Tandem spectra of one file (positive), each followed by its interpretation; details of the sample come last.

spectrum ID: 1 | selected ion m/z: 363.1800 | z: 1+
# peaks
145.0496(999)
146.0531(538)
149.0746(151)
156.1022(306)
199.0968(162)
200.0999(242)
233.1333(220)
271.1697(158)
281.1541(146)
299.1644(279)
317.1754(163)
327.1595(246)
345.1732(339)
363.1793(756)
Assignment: C20H27O6+; most likely C20H26O6 as [M+H]+. No structure assigned. RT = 6.2 min.
Peak assignments: 145.0496 C6H9O4+; 199.0968 C10H15O4+; 233.1333 C18H17+; 271.1697 C18H23O2+ (C2H4O4 lost); 281.1541 C19H21O2+ (CH6O4 lost); 299.1644 C19H23O3+ (CH2O2 + H2O lost); 317.1754 C19H25O4+ (CH2O2 lost); 327.1595 C20H23O4+ (2 H2O lost); 363.1793 precursor

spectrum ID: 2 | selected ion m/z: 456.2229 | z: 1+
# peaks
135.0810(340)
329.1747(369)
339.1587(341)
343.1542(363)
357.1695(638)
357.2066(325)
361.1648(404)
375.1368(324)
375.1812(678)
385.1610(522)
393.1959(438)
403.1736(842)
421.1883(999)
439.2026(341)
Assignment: C22H34NO9+; most likely C22H30O9 as [M+NH4]+. No structure assigned. RT = 6.2 min.
Peak assignments: 135.0810 C9H11O+; 329.1747 C20H25O4+; 339.1587 C21H23O4+; 343.1542 C20H23O5+; 357.1695 C21H25O5+ (CH9NO4 lost); 361.1648 C20H25O6+ (C2H9NO3 lost); 375.1812 C21H27O6+ (CH7NO3 lost)

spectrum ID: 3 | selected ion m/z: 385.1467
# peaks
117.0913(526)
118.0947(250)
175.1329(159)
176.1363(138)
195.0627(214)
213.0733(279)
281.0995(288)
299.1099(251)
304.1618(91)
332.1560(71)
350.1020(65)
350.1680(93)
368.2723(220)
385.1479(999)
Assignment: Tentatively CC(O)CC(=O)OC(C)CC(=O)OC(C)CC(=O)OC(C)CC(=O)O or a related isomer (C16H26O9, [M+Na]+). RT = 6.2 min.
Peak assignments: 117.0913 C6H13O2+; 175.1329 C9H19O3+; 195.0627 C8H12NaO4+; 213.0733 C8H14NaO5+; 281.0995 C12H18NaO6+; 299.1099 C12H20NaO7+ (C4H6O2 lost); 385.1479 precursor
Ranked candidates for C16H26O9 [M+Na]+: CC(O)CC(=O)OC(C)CC(=O)OC(C)CC(=O)OC(C)CC(=O)O: 40%; something else: 60%

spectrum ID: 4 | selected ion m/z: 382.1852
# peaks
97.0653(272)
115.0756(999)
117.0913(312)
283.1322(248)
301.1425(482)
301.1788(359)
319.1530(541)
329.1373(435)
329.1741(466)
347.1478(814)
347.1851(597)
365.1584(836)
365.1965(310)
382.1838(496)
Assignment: C19H28NO7+; most likely C19H24O7 as [M+NH4]+. No structure assigned. RT = 6.3 min

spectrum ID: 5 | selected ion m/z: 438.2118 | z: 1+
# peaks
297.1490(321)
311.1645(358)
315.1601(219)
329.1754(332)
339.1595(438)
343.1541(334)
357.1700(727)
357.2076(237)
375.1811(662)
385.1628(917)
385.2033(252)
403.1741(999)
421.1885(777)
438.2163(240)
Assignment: C22H32NO8+; most likely C22H28O8 as [M+NH4]+. No structure assigned. RT = 6.3 min.
Peak assignments: 297.1490 C19H21O3+; 311.1645 C20H23O3+; 315.1601 C19H23O4+; 329.1754 C20H25O4+; 339.1595 C21H23O4+ (CH9NO4 lost); 343.1541 C20H23O5+ (C2H9NO3 lost); 357.1700 C21H25O5+ (CH7NO3 lost); 375.1811 C21H27O6+ (CH5NO2 lost); 438.2163 precursor

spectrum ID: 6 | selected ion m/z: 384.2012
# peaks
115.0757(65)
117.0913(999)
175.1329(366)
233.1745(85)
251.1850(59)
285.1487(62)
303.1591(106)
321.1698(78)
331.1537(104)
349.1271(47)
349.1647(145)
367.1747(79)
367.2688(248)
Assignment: C19H30NO7+; most likely C19H26O7 as [M+NH4]+. No structure assigned. RT = 6.2 min.
Peak assignments: 115.0757 C6H11O2+; 117.0913 C6H13O2+; 175.1329 C9H19O3+; 233.1745 C12H25O4+; 285.1487 C18H21O3+ (CH9NO4 lost); 303.1591 C18H23O4+ (CH7NO3 lost); 321.1698 C18H25O5+ (CH5NO2 lost); 331.1537 C19H23O5+ (2 H2O + NH3 lost); 349.1647 C19H25O6+ (H2O + NH3 lost); 367.1747 C19H27O7+ (NH3 lost)

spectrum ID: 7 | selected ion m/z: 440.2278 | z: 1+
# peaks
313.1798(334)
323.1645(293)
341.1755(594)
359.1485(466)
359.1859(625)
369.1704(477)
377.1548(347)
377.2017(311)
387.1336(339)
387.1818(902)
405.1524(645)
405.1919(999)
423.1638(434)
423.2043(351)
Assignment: C22H34NO8+; most likely C22H30O8 as [M+NH4]+. No structure assigned. RT = 6.2 min.
Peak assignments: 313.1798 C20H25O3+; 323.1645 C21H23O3+; 341.1755 C21H25O4+ (CH9NO4 lost); 359.1485 C20H23O6+ (C2H11NO2 lost); 359.1859 C21H27O5+ (CH7NO3 lost); 369.1704 C22H25O5+ (H9NO3 lost); 387.1818 C22H27O6+ (2 H2O + NH3 lost); 405.1919 C22H29O7+ (H2O + NH3 lost)

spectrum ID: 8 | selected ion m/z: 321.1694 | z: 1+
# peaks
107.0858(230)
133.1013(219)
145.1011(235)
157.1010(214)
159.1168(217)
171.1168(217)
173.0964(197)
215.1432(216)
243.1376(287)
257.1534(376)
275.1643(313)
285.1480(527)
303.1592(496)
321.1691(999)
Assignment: C18H25O5+; most likely C18H24O5 as [M+H]+. No structure assigned. RT = 6.3 min.
Peak assignments: 107.0858 C8H11+; 133.1013 C10H13+; 145.1011 C11H13+; 157.1010 C12H13+; 159.1168 C12H15+; 171.1168 C13H15+; 173.0964 C12H13O+; 215.1432 C15H19O+; 243.1376 C16H19O2+ (C2H6O3 lost); 257.1534 C17H21O2+ (CH2O2 + H2O lost); 275.1643 C17H23O3+ (CH2O2 lost); 285.1480 C18H21O3+ (2 H2O lost); 303.1592 C18H23O4+ (H2O lost); 321.1691 precursor

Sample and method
Source given for the study: environmental samples
Instrument: Q Exactive
Preparation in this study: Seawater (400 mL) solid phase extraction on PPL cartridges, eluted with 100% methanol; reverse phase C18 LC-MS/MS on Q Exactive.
This injection: extract: solid phase extraction (PPL), methanol elution; method: C18 reverse phase, Q Exactive; material: seawater dissolved organic matter; setting: reef; depth (m): 10
Data set: DOM samples from Aruba 2019
Keywords: dissolved organic matter
Accession: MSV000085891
